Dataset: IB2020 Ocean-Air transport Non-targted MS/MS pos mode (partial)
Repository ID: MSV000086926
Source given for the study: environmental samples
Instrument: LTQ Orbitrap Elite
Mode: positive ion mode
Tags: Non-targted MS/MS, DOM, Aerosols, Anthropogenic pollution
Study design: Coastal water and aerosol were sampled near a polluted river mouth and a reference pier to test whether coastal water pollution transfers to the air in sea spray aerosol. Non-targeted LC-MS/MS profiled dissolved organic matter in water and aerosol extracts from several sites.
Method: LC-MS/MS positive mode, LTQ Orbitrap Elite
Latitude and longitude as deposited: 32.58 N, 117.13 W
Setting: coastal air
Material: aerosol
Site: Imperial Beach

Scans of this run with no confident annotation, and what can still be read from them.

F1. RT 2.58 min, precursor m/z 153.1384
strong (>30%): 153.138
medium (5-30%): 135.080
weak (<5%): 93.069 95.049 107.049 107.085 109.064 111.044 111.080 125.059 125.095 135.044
Best ion formula, uncertain: C9H17N2+.

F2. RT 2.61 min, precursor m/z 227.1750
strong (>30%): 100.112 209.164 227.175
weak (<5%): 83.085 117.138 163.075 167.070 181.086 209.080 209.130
C12H23N2O2+; most likely C12H22N2O2 as [M+H]+. No structure assigned. Estimated probability 0.83.
Fragment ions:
- 100.112 C6H14N+
- 209.164 C12H21N2O+ (H2O lost)
- 227.175 C12H23N2O2+ precursor
Ranked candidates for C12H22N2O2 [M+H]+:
- 38% 1,8-diazacyclotetradecane-2,7-dione, O=C1CCCCC(=O)NCCCCCCN1
- 62% other

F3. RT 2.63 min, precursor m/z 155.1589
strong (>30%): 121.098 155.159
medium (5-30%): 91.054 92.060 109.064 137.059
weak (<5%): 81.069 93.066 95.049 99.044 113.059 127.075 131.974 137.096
No annotation.

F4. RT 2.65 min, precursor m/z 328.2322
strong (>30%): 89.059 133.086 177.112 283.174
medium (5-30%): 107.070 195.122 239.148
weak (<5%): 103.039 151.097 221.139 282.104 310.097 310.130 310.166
C14H34NO7+; most likely C14H30O7 as [M+NH4]+. No structure assigned. Likely class: Organooxygen compounds. Estimated probability 0.90.
Fragment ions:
- 89.059 C4H9O2+
- 107.070 C4H11O3+
- 133.086 C6H13O3+
- 151.097 C6H15O4+
- 177.112 C8H17O4+
- 195.122 C8H19O5+
- 239.148 C10H23O6+ (C4H11NO lost)
- 283.174 C12H27O7+ (C2H7N lost)
Ranked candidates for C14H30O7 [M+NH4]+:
- 61% CCOCCOCCOCCOCCOCCOCCO
- 39% other

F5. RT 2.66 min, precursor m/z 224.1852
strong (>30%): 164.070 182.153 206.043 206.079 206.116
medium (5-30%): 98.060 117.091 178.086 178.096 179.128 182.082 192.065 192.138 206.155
Precursor loses C2H7N to 179.128.

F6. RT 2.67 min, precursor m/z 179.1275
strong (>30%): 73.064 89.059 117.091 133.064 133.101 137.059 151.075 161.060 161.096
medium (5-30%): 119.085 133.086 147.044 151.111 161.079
Ion formula C8H19O4+; adduct and structure open.

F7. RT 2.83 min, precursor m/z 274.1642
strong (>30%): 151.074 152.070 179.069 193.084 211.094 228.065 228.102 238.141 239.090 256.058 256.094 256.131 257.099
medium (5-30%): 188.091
Not annotated.

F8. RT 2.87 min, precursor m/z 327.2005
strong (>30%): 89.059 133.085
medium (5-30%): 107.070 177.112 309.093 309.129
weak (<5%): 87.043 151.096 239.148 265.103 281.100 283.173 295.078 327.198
[M+H]+ of C14H30O8; a weak lead is heptaethylene glycol, OCCOCCOCCOCCOCCOCCOCCO or something close to it. Estimated probability 0.67.
Fragment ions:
- 89.059 C4H9O2+
- 107.070 C4H11O3+
- 133.085 C6H13O3+
- 177.112 C8H17O4+
- 327.198 C14H31O8+ precursor
Ranked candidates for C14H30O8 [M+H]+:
- 13% heptaethylene glycol, OCCOCCOCCOCCOCCOCCOCCO
- 87% other

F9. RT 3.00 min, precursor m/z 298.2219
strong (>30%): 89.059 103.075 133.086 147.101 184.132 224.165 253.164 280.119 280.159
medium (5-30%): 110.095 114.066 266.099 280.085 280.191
Best ion formula, uncertain: C13H32NO6+. This scan alone may not settle the call. Estimated probability 0.77.
Fragment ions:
- 89.059 C4H9O2+
- 103.075 C5H11O2+
- 133.086 C6H13O3+
- 147.101 C7H15O3+
- 184.132 C10H18NO2+
- 253.164 C11H25O6+ (C2H7N lost)

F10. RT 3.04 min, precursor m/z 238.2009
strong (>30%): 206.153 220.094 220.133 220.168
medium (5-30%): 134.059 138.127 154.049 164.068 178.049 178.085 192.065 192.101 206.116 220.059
Unknown.

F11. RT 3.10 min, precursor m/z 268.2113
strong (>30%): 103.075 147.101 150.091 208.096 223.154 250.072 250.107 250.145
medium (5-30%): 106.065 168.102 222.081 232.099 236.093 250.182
Ion formula C12H30NO5+; adduct and structure open. This scan alone may not settle the call.

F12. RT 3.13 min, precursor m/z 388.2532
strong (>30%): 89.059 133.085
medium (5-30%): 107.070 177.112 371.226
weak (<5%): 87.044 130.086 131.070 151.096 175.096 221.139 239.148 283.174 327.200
[M+NH4]+ of C16H34O9, probably Octaethylene glycol, OCCOCCOCCOCCOCCOCCOCCOCCO. Likely class: Organooxygen compounds. Estimated probability 0.89.
Fragment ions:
- 89.059 C4H9O2+ from *CCOCCO
- 107.070 C4H11O3+ from *OCCOCCO
- 133.085 C6H13O3+ from *CCOCCOCCO
- 177.112 C8H17O4+ from *CCOCCOCCOCCO
- 371.226 C16H35O9+ (NH3 lost)
Ranked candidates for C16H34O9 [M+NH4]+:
- 89% Octaethylene glycol, OCCOCCOCCOCCOCCOCCOCCOCCO
- 11% other

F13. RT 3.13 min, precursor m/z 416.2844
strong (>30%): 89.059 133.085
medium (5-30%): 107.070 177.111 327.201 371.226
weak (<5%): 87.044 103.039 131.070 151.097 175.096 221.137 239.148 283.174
C18H42NO9+; most likely C18H38O9 as [M+NH4]+. No structure assigned. Likely class: Organooxygen compounds. Estimated probability 0.84.
Fragment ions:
- 89.059 C4H9O2+
- 107.070 C4H11O3+
- 133.085 C6H13O3+
- 177.111 C8H17O4+
- 283.174 C12H27O7+
- 327.201 C14H31O8+ (C4H11NO lost)
- 371.226 C16H35O9+ (C2H7N lost)
Ranked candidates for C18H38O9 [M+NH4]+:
- 41% 3,6,9,12,15,18,21,24-octaoxahexacosan-1-ol, CCOCCOCCOCCOCCOCCOCCOCCOCCO
- 59% other

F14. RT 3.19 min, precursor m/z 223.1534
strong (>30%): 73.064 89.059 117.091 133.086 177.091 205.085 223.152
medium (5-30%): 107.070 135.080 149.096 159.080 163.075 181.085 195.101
[M+H]+ of C10H22O5, probably 3,6,9,12-Tetraoxatetradecan-1-ol, CCOCCOCCOCCOCCO. Likely class: Organooxygen compounds. Estimated probability 0.73.
Fragment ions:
- 73.064 C4H9O+ from *CCOCC
- 89.059 C4H9O2+
- 107.070 C4H11O3+ from *OCCOCCO
- 117.091 C6H13O2+ from *CCOCCOCC
- 133.086 C6H13O3+ (C4H10O2 lost)
- 135.080 C9H11O+ (CH12O4 lost)
- 223.152 C10H23O5+ precursor
Ranked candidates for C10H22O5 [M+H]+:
- 73% 3,6,9,12-Tetraoxatetradecan-1-ol, CCOCCOCCOCCOCCO
- 27% other

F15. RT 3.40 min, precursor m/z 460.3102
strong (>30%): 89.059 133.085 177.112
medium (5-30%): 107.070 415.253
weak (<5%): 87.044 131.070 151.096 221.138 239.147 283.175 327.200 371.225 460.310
Tentatively PEG-10EO, CCOCCOCCOCCOCCOCCOCCOCCOCCOCCO (C20H42O10, [M+NH4]+). Likely class: Organooxygen compounds. Estimated probability 0.54.
Fragment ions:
- 87.044 C4H7O2+
- 89.059 C4H9O2+
- 107.070 C4H11O3+
- 133.085 C6H13O3+
- 177.112 C8H17O4+
- 415.253 C18H39O10+ (C2H7N lost)
- 460.310 C20H46NO10+ precursor
Ranked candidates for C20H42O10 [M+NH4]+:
- 54% PEG-10EO, CCOCCOCCOCCOCCOCCOCCOCCOCCOCCO
- 46% other

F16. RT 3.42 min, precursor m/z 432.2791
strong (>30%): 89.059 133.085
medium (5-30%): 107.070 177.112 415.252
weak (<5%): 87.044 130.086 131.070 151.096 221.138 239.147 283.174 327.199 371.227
[M+NH4]+ of C18H38O10, probably Nonaethylene glycol, OCCOCCOCCOCCOCCOCCOCCOCCOCCO. Likely class: Organooxygen compounds. Estimated probability 0.88.
Fragment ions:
- 87.044 C4H7O2+
- 89.059 C4H9O2+ from *CCOCCO
- 107.070 C4H11O3+ from *OCCOCCO
- 133.085 C6H13O3+ from *CCOCCOCCO
- 177.112 C8H17O4+ from *CCOCCOCCOCCO
- 415.252 C18H39O10+ (NH3 lost)
Ranked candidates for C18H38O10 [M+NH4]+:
- 88% Nonaethylene glycol, OCCOCCOCCOCCOCCOCCOCCOCCOCCO
- 12% other

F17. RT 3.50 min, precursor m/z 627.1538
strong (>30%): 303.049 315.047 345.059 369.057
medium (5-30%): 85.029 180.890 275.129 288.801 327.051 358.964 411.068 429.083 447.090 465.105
Precursor loses C6H12O6 to 447.090, C12H20O10 to 303.049. Low-mass fragments fit 85.029 C4H5O2+.

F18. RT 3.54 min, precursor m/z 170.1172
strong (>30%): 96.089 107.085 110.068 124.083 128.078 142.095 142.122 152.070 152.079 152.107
C9H16NO2+; most likely C9H15NO2 as [M+H]+. No structure assigned.

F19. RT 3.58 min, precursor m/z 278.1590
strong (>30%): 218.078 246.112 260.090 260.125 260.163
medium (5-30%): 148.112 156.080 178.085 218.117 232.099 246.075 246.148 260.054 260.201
Best ion formula, uncertain: C12H24NO6+. Another ion of the same compound would help confirm this.

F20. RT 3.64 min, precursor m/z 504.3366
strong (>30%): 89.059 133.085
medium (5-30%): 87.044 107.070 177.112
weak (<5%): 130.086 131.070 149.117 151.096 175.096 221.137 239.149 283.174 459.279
Tentatively CCOCCOCCOCCOCCOCCOCCOCCOCCOCCOCCO (C22H46O11, [M+NH4]+). Likely class: Organooxygen compounds. Estimated probability 0.64.
Fragment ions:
- 87.044 C4H7O2+
- 89.059 C4H9O2+
- 107.070 C4H11O3+
- 131.070 C6H11O3+
- 133.085 C6H13O3+
- 177.112 C8H17O4+
Ranked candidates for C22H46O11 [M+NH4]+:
- 64% CCOCCOCCOCCOCCOCCOCCOCCOCCOCCOCCO
- 3% OCCOCCOCCOCCOCCCCOCCOCCOCCOCCOCCO
- 33% other

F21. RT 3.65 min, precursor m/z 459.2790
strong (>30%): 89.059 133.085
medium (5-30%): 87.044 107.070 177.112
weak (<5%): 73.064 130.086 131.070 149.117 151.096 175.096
[M+H]+ of C20H42O11, probably decaethylene glycol, OCCOCCOCCOCCOCCOCCOCCOCCOCCOCCO. Likely class: Organooxygen compounds. Estimated probability 0.70.
Fragment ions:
- 87.044 C4H7O2+
- 89.059 C4H9O2+ from *CCOCCO
- 107.070 C4H11O3+ from *OCCOCCO
- 133.085 C6H13O3+ from *CCOCCOCCO
- 177.112 C8H17O4+ from *CCOCCOCCOCCO
Ranked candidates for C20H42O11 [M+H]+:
- 70% decaethylene glycol, OCCOCCOCCOCCOCCOCCOCCOCCOCCOCCO
- 30% other

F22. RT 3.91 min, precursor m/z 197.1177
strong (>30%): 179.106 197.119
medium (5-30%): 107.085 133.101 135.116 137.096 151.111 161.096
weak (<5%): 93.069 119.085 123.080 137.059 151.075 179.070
Precursor loses H2O to 179.106, 2 H2O to 161.096, CH2O2 + H2O to 133.101. Low-mass fragments fit 151.111 C10H15O+, 137.096 C9H13O+, 135.116 C10H15+, 133.101 C10H13+, 107.085 C8H11+.

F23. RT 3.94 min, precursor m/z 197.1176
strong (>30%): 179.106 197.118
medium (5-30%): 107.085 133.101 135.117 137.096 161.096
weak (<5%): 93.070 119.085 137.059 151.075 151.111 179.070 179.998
Precursor loses H2O to 179.106, 2 H2O to 161.096, CH2O2 + H2O to 133.101. Low-mass fragments fit 151.111 C10H15O+, 137.096 C9H13O+, 135.117 C10H15+, 133.101 C10H13+, 107.085 C8H11+.

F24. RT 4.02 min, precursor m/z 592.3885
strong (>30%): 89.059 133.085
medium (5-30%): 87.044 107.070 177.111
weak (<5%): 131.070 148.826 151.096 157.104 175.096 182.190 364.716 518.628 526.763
C26H58NO13+; most likely C26H54O13 as [M+NH4]+. No structure assigned. Likely class: Organooxygen compounds. Estimated probability 0.76.
Fragment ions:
- 87.044 C4H7O2+
- 89.059 C4H9O2+
- 107.070 C4H11O3+
- 131.070 C6H11O3+
- 133.085 C6H13O3+
- 177.111 C8H17O4+
Ranked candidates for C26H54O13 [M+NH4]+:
- 43% CCOCCOCCOCCOCCOCCOCCOCCOCCOCCOCCOCCOCCO
- 5% OCCOCCOCCOCCOCCOCCCCOCCOCCOCCOCCOCCOCCO
- 52% other

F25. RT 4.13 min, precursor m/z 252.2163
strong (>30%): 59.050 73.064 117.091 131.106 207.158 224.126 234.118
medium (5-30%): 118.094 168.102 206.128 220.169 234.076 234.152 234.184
Best ion formula, uncertain: C12H30NO4+. Estimated probability 0.51.
Fragment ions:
- 59.050 C3H7O+
- 73.064 C4H9O+
- 117.091 C6H13O2+
- 131.106 C7H15O2+
- 207.158 C10H23O4+ (C2H7N lost)

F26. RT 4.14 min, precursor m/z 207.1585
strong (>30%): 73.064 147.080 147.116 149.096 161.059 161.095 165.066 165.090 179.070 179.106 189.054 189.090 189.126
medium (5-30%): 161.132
Ion formula C10H23O4+; adduct and structure open. This scan alone may not settle the call.

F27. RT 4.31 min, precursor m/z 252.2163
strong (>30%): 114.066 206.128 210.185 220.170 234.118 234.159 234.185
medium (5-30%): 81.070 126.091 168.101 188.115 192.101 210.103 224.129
Best ion formula, uncertain: C12H30NO4+. This scan alone may not settle the call.

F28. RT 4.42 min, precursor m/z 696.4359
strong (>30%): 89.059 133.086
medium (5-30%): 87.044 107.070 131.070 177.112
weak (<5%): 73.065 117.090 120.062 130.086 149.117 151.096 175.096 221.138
[M+NH4]+ of C30H62O16, probably HO-PEG15-OH, OCCOCCOCCOCCOCCOCCOCCOCCOCCOCCOCCOCCOCCOCCOCCO. Likely class: Organooxygen compounds. Estimated probability 0.89.
Fragment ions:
- 87.044 C4H7O2+
- 89.059 C4H9O2+ from *CCOCCO
- 107.070 C4H11O3+ from *OCCOCCO
- 131.070 C6H11O3+
- 133.086 C6H13O3+ from *CCOCCOCCO
- 177.112 C8H17O4+ from *CCOCCOCCOCCO
Ranked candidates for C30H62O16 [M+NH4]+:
- 89% HO-PEG15-OH, OCCOCCOCCOCCOCCOCCOCCOCCOCCOCCOCCOCCOCCOCCOCCO
- 11% other

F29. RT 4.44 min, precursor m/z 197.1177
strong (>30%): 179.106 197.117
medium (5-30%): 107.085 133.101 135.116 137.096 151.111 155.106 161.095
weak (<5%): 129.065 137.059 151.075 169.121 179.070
Precursor loses H2O to 179.106, C2H2O to 155.106, CH2O2 to 151.111, C2H4O2 to 137.096. Low-mass fragments fit 169.121 C10H17O2+, 155.106 C9H15O2+, 151.111 C10H15O+, 151.075 C9H11O2+, 137.096 C9H13O+, 135.116 C10H15+, 133.101 C10H13+, 107.085 C8H11+.
